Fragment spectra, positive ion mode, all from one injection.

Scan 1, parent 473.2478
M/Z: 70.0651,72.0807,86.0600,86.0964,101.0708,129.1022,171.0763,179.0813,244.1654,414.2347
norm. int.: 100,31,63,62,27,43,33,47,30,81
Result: Fragments with one fitting formula: 171.0763 C7H11N2O3+, 129.1022 C6H13N2O+, 101.0708 C4H9N2O+, 86.0964 C5H12N+, 86.0600 C4H8NO+, 72.0807 C4H10N+, 70.0651 C4H8N+. Possible markers: 86.0964 (leucine or isoleucine immonium), 70.0651 (proline immonium). Formula candidates: C21H34N6NaO5+ (96% of fragment height). The spectrum may be mixed. RT 182 s. Collision energy 30.

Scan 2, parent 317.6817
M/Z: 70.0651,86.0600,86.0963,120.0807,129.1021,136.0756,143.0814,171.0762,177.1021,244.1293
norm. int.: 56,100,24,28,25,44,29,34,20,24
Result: Fragments with one fitting formula: 86.0963 C5H12N+, 86.0600 C4H8NO+, 70.0651 C4H8N+. Possible markers: 86.0963 (leucine or isoleucine immonium), 70.0651 (proline immonium). The spectrum may be mixed. RT 183 s. Collision energy 30.

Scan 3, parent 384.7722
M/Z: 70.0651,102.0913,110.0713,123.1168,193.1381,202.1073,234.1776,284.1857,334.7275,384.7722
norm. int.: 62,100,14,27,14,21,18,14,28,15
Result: Likely multiply charged ion. This ion alone may not settle the call. The spectrum may be mixed. RT 188 s. Collision energy 30.

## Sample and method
Organism or sample type: Lacticaseibacillus casei
MS platform: Thermo Orbitrap Exploris 120
Medium: MRS
Genotype: evolved strain
Time: 2 hours
Dose: 1.5 mM
Material: bacterial cells
Treatment: hydrogen peroxide oxidative stress
Method: positive ion mode, reversed phase
Study: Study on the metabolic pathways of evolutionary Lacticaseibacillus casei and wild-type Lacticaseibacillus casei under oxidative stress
